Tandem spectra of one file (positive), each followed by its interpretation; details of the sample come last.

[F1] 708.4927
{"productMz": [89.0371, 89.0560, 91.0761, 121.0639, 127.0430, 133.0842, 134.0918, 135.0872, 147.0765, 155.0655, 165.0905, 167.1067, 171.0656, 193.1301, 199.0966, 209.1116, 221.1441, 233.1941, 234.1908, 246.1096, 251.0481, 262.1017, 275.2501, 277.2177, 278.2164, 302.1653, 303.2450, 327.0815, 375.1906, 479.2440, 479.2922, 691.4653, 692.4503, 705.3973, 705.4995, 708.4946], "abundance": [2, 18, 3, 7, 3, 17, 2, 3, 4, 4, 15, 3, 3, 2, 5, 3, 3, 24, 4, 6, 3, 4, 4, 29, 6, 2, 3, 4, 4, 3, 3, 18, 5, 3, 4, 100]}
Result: Neutral losses: NH3 to 691.4653. Fragments with one fitting formula: 91.0761 C4H11O2+. Eluted at 10.9 min.

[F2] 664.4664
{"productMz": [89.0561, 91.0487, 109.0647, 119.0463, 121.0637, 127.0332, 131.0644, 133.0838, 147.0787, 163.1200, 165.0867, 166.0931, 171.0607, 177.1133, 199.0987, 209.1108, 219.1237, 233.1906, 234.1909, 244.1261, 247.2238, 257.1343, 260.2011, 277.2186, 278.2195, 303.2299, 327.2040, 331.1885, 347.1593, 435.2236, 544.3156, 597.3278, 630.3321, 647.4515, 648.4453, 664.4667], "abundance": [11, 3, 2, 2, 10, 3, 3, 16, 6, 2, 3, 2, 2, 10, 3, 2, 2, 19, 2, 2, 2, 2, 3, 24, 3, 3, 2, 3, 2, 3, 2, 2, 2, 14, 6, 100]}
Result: Best ion formula, uncertain: C34H66NO11+. Another ion of the same compound would help confirm this. Eluted at 10.9 min.

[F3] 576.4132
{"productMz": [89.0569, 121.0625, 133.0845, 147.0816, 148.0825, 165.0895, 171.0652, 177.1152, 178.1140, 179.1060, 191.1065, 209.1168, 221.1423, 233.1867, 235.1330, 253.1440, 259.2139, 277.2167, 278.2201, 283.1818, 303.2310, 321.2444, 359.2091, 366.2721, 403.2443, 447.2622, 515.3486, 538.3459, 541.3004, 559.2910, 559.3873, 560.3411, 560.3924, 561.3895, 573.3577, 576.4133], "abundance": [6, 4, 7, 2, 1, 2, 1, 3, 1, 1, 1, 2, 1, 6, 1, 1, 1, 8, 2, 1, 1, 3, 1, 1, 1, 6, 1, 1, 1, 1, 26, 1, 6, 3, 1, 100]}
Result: Tentatively Anapoe-X-114, CC(C)(C)CC(C)(C)c1ccc(OCCOCCOCCOCCOCCOCCOCCOCCO)cc1 (C30H54O9, [M+NH4]+). Class: Benzene and substituted derivatives. Eluted at 10.8 min.
Peak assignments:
191.1065: C12H15O2+
209.1168: C12H17O3+
253.1440: C14H21O4+
559.3873: C30H55O9+ loss of NH3
576.4133: C30H58NO9+ (precursor)
Chance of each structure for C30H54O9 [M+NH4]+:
Anapoe-X-114, CC(C)(C)CC(C)(C)c1ccc(OCCOCCOCCOCCOCCOCCOCCOCCO)cc1: 0.70
CCCCCCCCc1ccc(OCCOCCOCCOCCOCCOCCOCCOCCO)cc1: 0.05
not listed: 0.25

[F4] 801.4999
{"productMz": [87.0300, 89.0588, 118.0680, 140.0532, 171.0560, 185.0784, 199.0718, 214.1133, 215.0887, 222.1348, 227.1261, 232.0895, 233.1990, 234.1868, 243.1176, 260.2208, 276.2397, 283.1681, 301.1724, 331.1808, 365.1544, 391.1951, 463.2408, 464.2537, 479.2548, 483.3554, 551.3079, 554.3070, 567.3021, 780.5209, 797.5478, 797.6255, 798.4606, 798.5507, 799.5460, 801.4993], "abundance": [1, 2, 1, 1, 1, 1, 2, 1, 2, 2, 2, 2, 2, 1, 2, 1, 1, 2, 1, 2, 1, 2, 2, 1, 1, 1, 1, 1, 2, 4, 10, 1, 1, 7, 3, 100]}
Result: Best ion formula, uncertain: C40H74NaO14+. Another ion of the same compound would help confirm this. Eluted at 10.8 min.

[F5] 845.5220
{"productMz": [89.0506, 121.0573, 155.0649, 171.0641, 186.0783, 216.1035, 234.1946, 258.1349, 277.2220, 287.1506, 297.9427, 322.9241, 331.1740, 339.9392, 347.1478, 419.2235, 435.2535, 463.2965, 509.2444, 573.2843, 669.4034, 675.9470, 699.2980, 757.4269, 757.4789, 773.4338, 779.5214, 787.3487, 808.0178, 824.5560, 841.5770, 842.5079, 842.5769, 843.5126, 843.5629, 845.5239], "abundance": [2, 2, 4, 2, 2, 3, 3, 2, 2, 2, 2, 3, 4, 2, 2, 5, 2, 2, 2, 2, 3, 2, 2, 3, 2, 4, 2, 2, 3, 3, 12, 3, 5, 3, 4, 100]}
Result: Ion formula C42H78NaO15+; adduct and structure open. Another ion of the same compound would help confirm this. Eluted at 10.7 min.

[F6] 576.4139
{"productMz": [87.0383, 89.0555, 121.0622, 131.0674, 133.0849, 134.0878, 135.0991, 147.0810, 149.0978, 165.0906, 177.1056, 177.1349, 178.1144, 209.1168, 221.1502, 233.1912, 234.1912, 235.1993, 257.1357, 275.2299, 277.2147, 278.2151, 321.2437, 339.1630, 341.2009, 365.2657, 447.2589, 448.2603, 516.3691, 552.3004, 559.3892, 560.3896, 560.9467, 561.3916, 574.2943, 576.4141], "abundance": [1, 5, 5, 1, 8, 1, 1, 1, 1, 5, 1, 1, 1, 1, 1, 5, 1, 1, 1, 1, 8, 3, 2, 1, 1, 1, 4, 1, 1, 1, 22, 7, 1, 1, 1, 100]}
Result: Ion formula C30H58NO9+; adduct and structure open. This scan alone may not settle the call. Eluted at 10.9 min.

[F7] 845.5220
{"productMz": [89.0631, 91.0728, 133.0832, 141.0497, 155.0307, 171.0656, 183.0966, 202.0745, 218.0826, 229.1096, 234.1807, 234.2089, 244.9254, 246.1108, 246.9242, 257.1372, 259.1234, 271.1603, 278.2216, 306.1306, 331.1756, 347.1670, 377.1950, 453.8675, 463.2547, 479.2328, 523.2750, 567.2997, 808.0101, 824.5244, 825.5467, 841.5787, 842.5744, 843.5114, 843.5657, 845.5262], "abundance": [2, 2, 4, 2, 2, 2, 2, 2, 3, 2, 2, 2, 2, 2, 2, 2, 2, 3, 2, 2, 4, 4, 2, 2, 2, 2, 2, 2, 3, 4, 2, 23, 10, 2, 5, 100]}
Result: Ion formula C42H78NaO15+; adduct and structure open. Another ion of the same compound would help confirm this. Eluted at 10.8 min.

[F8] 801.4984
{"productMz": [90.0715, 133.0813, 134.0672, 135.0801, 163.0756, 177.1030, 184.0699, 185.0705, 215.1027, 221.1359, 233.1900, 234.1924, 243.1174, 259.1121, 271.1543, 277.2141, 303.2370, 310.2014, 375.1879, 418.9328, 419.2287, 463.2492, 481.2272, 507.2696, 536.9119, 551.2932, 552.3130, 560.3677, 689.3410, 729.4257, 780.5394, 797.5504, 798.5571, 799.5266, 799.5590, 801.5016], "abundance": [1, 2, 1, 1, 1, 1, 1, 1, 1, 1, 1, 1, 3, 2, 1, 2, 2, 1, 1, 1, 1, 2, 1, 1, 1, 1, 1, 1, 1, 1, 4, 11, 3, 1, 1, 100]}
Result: Best ion formula, uncertain: C40H74NaO14+. Another ion of the same compound would help confirm this. Eluted at 10.9 min.

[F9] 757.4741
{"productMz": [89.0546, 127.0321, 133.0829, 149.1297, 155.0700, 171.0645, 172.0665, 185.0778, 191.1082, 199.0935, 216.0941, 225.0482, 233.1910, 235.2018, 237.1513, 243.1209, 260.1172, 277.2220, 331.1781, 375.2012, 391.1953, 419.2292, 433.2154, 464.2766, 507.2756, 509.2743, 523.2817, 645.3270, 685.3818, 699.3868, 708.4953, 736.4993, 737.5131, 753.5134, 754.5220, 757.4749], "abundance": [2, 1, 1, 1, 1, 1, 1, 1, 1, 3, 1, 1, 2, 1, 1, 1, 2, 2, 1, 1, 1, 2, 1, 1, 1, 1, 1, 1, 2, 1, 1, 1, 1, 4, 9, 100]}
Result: Best ion formula, uncertain: C38H70NaO13+. Another ion of the same compound would help confirm this. Eluted at 10.9 min.

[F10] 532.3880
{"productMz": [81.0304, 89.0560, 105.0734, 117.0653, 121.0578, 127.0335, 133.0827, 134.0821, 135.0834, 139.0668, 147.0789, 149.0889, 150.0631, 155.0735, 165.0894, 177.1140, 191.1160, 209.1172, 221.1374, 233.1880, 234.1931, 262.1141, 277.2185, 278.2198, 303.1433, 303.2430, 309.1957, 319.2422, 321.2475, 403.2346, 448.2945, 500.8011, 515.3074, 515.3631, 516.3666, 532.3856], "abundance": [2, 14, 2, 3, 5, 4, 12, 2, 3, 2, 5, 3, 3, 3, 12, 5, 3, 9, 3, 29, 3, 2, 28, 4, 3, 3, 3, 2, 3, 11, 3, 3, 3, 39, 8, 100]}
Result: Best ion formula, uncertain: C28H54NO8+. Another ion of the same compound would help confirm this. Eluted at 10.9 min.

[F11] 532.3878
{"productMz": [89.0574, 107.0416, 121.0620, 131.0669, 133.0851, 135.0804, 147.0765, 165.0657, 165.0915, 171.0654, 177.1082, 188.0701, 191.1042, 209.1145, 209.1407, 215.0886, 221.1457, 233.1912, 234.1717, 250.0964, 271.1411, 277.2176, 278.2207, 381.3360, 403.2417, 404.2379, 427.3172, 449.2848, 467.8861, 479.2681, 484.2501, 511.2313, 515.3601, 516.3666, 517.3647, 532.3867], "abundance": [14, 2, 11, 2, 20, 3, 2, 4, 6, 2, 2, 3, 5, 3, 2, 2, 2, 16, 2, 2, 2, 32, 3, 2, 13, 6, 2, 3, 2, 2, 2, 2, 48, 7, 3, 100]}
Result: Likely CC(C)(C)CC(C)(C)c1ccc(OCCOCCOCCOCCOCCOCCOCCO)cc1 (C28H50O8, [M+NH4]+). Class: Benzene and substituted derivatives. Eluted at 10.9 min.
Peak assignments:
135.0804: C9H11O+
171.0654: C8H11O4+
188.0701: C11H10NO2+
191.1042: C12H15O2+
209.1145: C12H17O3+
215.0886: C10H15O5+
515.3601: C28H51O8+ loss of NH3
532.3867: C28H54NO8+ (precursor)
Chance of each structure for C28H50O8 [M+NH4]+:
CC(C)(C)CC(C)(C)c1ccc(OCCOCCOCCOCCOCCOCCOCCO)cc1: 0.72
CCCCCC(C)(C)c1ccc(OCCOCCOCCOCCOCCOCCOCCO)cc1: 0.04
not listed: 0.24

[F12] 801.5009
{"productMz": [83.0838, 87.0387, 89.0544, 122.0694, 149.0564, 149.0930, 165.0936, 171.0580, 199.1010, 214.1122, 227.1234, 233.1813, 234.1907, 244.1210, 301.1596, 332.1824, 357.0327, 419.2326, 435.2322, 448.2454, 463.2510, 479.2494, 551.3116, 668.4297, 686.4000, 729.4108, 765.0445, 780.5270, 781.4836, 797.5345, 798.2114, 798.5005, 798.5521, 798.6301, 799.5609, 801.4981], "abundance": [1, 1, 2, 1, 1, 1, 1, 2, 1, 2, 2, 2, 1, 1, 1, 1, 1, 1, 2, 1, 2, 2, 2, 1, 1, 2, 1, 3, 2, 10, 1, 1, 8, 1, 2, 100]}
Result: Best ion formula, uncertain: C40H74NaO14+. Another ion of the same compound would help confirm this. Eluted at 10.8 min.

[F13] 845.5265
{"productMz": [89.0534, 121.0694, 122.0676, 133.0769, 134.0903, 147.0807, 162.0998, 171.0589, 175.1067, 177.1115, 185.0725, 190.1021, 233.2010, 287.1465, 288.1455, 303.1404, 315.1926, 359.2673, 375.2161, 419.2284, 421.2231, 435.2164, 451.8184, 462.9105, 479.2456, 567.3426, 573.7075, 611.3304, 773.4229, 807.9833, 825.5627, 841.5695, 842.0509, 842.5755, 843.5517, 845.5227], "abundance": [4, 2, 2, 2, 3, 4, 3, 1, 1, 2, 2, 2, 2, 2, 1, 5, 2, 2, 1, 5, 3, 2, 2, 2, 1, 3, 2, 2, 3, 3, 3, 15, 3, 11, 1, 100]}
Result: Best ion formula, uncertain: C42H78NaO15+. Another ion of the same compound would help confirm this. Eluted at 10.8 min.

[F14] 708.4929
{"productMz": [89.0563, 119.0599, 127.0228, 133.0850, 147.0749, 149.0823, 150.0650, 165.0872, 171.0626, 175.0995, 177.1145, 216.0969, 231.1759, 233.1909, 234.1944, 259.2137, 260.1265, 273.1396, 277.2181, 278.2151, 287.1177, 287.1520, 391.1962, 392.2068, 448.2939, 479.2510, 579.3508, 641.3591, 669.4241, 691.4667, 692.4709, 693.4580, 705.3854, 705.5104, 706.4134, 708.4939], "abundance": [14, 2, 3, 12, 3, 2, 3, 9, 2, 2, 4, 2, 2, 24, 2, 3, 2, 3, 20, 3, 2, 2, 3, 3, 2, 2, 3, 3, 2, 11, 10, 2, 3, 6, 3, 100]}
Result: Ion formula C36H70NO12+; adduct and structure open. This scan alone may not settle the call. Eluted at 10.9 min.

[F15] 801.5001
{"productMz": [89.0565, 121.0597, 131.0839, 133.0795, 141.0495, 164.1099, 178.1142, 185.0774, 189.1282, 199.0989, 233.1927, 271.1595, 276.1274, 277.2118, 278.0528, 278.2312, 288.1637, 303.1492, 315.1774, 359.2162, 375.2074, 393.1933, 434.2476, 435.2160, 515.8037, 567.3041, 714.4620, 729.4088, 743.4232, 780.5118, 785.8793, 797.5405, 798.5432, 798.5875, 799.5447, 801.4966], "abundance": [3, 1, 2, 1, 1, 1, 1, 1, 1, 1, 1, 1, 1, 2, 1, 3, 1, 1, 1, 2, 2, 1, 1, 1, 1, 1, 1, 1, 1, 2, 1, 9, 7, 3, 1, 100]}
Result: Best ion formula, uncertain: C40H74NaO14+. Another ion of the same compound would help confirm this. Eluted at 10.8 min.

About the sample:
Instrument: maXis 4G
Run type: blank
Dataset: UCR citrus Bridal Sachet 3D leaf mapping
Keywords: citrus, orange, HLB, greening, leaf
MassIVE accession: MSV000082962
